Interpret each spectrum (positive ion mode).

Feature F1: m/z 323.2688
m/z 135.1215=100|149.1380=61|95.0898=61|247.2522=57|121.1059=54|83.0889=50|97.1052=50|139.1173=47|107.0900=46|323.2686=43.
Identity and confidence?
Unknown. Observed at 7.2 min.

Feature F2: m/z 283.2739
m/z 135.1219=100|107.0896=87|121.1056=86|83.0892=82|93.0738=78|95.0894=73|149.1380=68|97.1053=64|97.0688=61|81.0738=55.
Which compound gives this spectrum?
Not annotated. Observed at 7.2 min.

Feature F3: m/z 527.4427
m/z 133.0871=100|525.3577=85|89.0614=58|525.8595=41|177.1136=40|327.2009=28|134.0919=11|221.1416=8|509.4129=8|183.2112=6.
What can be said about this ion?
Small ions: 89.0614 C4H9O2+. Possible markers: 89.0614 (polyethylene glycol unit). Observed at 7.6 min.

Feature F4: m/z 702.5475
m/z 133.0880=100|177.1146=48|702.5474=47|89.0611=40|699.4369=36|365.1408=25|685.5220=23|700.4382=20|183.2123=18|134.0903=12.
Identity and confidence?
Neutral losses: NH3 to 685.5220. Small ions: 89.0611 C4H9O2+. Possible markers: 89.0611 (polyethylene glycol unit). Observed at 7.4 min.

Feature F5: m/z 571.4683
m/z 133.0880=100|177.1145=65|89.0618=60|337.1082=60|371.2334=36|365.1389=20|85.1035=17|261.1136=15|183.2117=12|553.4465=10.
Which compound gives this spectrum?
Small ions: 89.0618 C4H9O2+. Possible markers: 89.0618 (polyethylene glycol unit). Observed at 7.6 min.

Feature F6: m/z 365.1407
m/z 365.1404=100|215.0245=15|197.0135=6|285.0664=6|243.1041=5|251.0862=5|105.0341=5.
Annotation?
Best ion formula, uncertain: C20H22NaO5+. This scan alone may not settle the call. Observed at 7.6 min.

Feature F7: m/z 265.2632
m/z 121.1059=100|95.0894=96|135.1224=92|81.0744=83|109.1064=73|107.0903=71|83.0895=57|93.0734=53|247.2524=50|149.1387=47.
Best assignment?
Best ion formula, uncertain: C17H33N2+. Some main peaks are unassigned, so the spectrum may be mixed. Observed at 7.2 min.

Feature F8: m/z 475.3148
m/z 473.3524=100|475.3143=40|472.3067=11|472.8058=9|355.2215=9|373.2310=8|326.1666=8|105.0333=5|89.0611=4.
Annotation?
Best ion formula, uncertain: C27H43N2O5+. This spectrum alone may not be enough to confirm it. Some main peaks are unassigned, so the spectrum may be mixed. Observed at 7.4 min.

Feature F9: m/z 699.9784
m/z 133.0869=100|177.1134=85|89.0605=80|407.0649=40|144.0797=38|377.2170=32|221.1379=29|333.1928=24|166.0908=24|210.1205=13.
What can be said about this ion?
Small ions: 89.0605 C4H9O2+. Possible markers: 89.0605 (polyethylene glycol unit). Observed at 7.7 min.

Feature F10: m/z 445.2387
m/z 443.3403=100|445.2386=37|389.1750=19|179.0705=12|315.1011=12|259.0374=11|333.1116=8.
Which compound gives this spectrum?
Best ion formula, uncertain: C20H39NaO7P+. This scan alone may not settle the call. Observed at 7.5 min.

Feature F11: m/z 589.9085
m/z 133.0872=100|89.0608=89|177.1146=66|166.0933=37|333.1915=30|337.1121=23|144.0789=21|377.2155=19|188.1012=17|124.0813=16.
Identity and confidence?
Small ions: 89.0608 C4H9O2+. Possible markers: 89.0608 (polyethylene glycol unit). Observed at 7.8 min.

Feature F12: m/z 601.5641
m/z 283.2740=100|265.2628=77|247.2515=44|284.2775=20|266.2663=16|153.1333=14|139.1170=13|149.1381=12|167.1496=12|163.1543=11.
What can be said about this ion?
Small ions: 163.1543 C6H19N4O+, 149.1381 C5H17N4O+. Observed at 7.2 min.

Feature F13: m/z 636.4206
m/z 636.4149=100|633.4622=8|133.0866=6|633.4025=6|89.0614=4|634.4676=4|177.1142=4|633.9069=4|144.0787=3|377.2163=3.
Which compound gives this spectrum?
Small ions: 89.0614 C4H9O2+. Possible markers: 89.0614 (polyethylene glycol unit). Observed at 7.8 min.

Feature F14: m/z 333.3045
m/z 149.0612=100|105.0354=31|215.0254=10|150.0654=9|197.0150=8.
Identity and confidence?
Best ion formula, uncertain: C19H41O4+. This scan alone may not settle the call. Some main peaks are unassigned, so the spectrum may be mixed. Observed at 7.6 min.

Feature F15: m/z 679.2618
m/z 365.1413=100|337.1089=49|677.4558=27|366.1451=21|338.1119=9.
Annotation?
Candidate ion formulas, none certain: C33H43O15+ 0.39. Observed at 7.3 min.

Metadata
Organism: Homo sapiens
Acquired on: maXis
Preparation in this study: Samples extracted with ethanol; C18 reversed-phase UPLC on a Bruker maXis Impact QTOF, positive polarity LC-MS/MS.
Material: feces
Method: C18 RP-UPLC maXis Impact positive mode
Clinical group: healthy late preterm infant
